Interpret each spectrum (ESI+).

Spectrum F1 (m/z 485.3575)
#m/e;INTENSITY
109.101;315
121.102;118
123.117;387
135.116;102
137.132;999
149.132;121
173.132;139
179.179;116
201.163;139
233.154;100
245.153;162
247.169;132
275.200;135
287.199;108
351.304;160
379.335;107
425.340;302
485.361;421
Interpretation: Fragments with one fitting formula: 173.132 C13H17+, 149.132 C11H17+, 137.132 C10H17+, 135.116 C10H15+, 123.117 C9H15+, 109.101 C8H13+. Eluted at 7.0 min.

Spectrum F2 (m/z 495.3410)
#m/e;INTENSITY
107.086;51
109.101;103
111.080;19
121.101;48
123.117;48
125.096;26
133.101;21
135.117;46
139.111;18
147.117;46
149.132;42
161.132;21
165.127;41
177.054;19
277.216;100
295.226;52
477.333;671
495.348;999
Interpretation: Fragments with one fitting formula: 149.132 C11H17+, 147.117 C11H15+, 135.117 C10H15+, 123.117 C9H15+, 109.101 C8H13+, 107.086 C8H11+. Eluted at 7.0 min.

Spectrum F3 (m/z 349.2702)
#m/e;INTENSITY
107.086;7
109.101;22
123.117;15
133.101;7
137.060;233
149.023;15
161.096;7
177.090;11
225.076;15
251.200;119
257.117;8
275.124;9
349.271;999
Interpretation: Fragments with one fitting formula: 123.117 C9H15+, 109.101 C8H13+. Eluted at 7.1 min.

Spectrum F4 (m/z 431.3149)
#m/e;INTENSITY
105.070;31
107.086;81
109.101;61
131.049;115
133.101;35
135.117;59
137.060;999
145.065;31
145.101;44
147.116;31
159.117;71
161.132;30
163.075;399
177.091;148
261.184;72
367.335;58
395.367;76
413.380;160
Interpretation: Fragments with one fitting formula: 159.117 C12H15+, 135.117 C10H15+, 109.101 C8H13+, 107.086 C8H11+. Eluted at 7.1 min.

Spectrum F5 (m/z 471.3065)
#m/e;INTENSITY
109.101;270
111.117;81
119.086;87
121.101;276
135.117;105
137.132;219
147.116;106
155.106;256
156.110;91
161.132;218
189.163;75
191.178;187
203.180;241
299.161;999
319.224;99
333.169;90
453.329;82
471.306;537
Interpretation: Fragments with one fitting formula: 161.132 C12H17+, 147.116 C11H15+, 137.132 C10H17+, 135.117 C10H15+, 119.086 C9H11+, 111.117 C8H15+, 109.101 C8H13+. Eluted at 7.1 min.

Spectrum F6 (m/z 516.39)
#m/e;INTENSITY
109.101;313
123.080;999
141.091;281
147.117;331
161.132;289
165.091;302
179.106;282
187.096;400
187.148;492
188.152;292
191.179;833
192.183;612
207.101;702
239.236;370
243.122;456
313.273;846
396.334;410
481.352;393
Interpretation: Fragments with one fitting formula: 161.132 C12H17+, 147.117 C11H15+, 141.091 C8H13O2+, 123.080 C8H11O+, 109.101 C8H13+. Eluted at 7.1 min.

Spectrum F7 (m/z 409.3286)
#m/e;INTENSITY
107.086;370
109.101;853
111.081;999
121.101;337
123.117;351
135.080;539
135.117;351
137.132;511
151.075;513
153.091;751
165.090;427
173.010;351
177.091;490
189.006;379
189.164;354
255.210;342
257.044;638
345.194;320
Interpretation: Fragments with one fitting formula: 137.132 C10H17+, 135.117 C10H15+, 135.080 C9H11O+, 123.117 C9H15+, 111.081 C7H11O+, 109.101 C8H13+, 107.086 C8H11+. Eluted at 7.2 min.

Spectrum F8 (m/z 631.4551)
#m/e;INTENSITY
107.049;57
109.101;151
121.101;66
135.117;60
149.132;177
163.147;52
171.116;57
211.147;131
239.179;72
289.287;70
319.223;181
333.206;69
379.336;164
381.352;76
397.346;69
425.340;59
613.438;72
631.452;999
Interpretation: Fragments with one fitting formula: 171.116 C13H15+, 149.132 C11H17+, 135.117 C10H15+, 109.101 C8H13+, 107.049 C7H7O+. Eluted at 7.2 min.

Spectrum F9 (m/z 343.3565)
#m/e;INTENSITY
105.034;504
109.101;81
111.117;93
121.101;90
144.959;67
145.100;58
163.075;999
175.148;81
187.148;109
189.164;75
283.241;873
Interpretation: Fragments with one fitting formula: 111.117 C8H15+, 109.101 C8H13+. Eluted at 7.3 min.

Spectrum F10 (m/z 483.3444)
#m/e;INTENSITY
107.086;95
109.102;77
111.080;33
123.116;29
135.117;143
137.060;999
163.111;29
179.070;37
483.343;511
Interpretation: Fragments with one fitting formula: 135.117 C10H15+, 109.102 C8H13+, 107.086 C8H11+. Eluted at 7.3 min.

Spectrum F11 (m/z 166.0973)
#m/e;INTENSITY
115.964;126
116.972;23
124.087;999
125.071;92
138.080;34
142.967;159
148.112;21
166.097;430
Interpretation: Fragments with one fitting formula: 125.071 C6H9N2O+, 124.087 C6H10N3+. Eluted at 7.3 min.

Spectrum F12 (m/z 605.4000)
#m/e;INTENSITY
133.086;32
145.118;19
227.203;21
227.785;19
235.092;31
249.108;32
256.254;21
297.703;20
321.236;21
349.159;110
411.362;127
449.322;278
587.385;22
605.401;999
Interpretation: Fragments with one fitting formula: 133.086 C6H13O3+. Eluted at 7.3 min.

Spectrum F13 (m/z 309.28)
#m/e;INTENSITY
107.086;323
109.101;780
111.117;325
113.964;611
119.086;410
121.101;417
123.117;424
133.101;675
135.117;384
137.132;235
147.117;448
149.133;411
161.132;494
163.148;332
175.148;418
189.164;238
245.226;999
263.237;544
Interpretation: Fragments with one fitting formula: 163.148 C12H19+, 149.133 C11H17+, 137.132 C10H17+, 135.117 C10H15+, 123.117 C9H15+, 111.117 C8H15+, 109.101 C8H13+, 107.086 C8H11+. Eluted at 7.3 min.

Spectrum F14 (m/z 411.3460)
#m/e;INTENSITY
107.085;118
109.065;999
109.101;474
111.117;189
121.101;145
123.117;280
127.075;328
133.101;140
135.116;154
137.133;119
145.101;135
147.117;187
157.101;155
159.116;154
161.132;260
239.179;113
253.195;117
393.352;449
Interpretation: Fragments with one fitting formula: 161.132 C12H17+, 159.116 C12H15+, 157.101 C12H13+, 147.117 C11H15+, 145.101 C11H13+, 137.133 C10H17+, 135.116 C10H15+, 133.101 C10H13+, 127.075 C7H11O2+, 123.117 C9H15+, 111.117 C8H15+, 109.101 C8H13+, 109.065 C7H9O+, 107.085 C8H11+. Eluted at 7.3 min.

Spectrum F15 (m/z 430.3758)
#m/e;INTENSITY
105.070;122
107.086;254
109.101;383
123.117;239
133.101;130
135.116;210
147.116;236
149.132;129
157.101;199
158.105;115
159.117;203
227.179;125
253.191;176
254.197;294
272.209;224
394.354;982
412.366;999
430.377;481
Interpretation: Ion formula C29H49O2+; adduct and structure open. The selected precursor is its M+1 isotope peak. Eluted at 7.3 min.

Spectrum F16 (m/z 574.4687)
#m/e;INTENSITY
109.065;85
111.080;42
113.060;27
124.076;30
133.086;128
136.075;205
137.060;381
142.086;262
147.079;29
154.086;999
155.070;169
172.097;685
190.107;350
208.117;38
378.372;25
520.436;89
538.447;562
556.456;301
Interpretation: Fragments with one fitting formula: 172.097 C8H14NO3+, 155.070 C8H11O3+, 154.086 C8H12NO2+, 142.086 C7H12NO2+, 136.075 C8H10NO+, 133.086 C6H13O3+, 109.065 C7H9O+. Possible markers: 136.075 (tyrosine immonium). Eluted at 7.4 min.

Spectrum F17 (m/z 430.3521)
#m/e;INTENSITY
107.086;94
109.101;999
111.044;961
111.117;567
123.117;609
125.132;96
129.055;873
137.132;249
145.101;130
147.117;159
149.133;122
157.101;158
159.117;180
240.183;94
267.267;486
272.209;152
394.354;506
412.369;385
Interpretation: Fragments with one fitting formula: 159.117 C12H15+, 157.101 C12H13+, 147.117 C11H15+, 145.101 C11H13+, 137.132 C10H17+, 129.055 C6H9O3+, 125.132 C9H17+, 123.117 C9H15+, 111.117 C8H15+, 111.044 C6H7O2+, 109.101 C8H13+, 107.086 C8H11+. Eluted at 7.5 min.

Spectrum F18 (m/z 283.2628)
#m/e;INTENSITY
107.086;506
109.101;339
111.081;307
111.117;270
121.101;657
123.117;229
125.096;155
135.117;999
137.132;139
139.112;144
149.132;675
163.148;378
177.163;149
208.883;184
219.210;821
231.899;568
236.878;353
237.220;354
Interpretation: Fragments with one fitting formula: 139.112 C9H15O+, 137.132 C10H17+, 125.096 C8H13O+, 123.117 C9H15+, 111.117 C8H15+, 111.081 C7H11O+, 109.101 C8H13+. Eluted at 7.6 min.

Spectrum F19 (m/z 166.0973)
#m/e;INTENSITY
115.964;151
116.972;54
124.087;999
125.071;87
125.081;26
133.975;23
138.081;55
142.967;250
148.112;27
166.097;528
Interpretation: Fragments with one fitting formula: 125.071 C6H9N2O+, 124.087 C6H10N3+. Eluted at 7.6 min.

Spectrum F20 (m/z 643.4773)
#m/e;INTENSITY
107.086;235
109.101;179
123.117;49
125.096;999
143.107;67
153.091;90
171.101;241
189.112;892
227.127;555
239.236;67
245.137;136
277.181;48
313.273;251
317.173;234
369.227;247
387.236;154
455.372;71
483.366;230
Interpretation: Fragments with one fitting formula: 153.091 C9H13O2+, 143.107 C8H15O2+, 125.096 C8H13O+, 109.101 C8H13+, 107.086 C8H11+. Eluted at 7.6 min.

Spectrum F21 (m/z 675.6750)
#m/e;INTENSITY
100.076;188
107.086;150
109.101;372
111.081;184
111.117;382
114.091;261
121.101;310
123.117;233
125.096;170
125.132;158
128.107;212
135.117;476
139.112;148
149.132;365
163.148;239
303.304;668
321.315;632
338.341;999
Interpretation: The ion at 338.341 would be the monomer if this is a proton-bound dimer. Fragments with one fitting formula: 163.148 C12H19+, 149.132 C11H17+, 139.112 C9H15O+, 135.117 C10H15+, 128.107 C7H14NO+, 125.132 C9H17+, 125.096 C8H13O+, 123.117 C9H15+, 114.091 C6H12NO+, 111.117 C8H15+, 111.081 C7H11O+, 109.101 C8H13+, 107.086 C8H11+, 100.076 C5H10NO+. Eluted at 7.6 min.

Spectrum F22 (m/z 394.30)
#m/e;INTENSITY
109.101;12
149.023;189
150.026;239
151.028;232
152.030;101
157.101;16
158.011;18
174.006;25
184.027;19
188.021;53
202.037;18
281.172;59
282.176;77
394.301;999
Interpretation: Fragments with one fitting formula: 157.101 C12H13+, 109.101 C8H13+. Eluted at 7.7 min.

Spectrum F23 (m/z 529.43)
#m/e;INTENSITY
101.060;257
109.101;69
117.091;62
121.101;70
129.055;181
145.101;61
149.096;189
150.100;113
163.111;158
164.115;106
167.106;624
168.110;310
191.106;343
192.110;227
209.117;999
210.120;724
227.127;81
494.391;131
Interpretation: Fragments with one fitting formula: 163.111 C11H15O+, 149.096 C10H13O+, 145.101 C11H13+, 129.055 C6H9O3+, 117.091 C6H13O2+, 109.101 C8H13+, 101.060 C5H9O2+. Eluted at 7.8 min.

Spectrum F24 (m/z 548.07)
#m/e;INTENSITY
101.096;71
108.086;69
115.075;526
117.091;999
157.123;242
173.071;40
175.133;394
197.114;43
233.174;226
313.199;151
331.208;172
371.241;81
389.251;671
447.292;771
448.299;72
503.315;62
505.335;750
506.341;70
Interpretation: Fragments with one fitting formula: 157.123 C9H17O2+, 117.091 C6H13O2+, 115.075 C6H11O2+, 101.096 C6H13O+. Eluted at 7.9 min.

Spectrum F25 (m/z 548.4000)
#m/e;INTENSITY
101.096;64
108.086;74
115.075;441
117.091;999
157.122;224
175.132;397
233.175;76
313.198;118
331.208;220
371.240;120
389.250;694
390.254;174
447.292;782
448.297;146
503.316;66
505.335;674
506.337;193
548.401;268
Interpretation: Fragments with one fitting formula: 117.091 C6H13O2+, 115.075 C6H11O2+, 101.096 C6H13O+. Eluted at 7.9 min.

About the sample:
The study covers: Homo sapiens, Felis catus
MS platform: qExactive
Sample: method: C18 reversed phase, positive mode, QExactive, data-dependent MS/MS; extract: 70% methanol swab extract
Dataset: Fermentation Festival Samples GNPS
MassIVE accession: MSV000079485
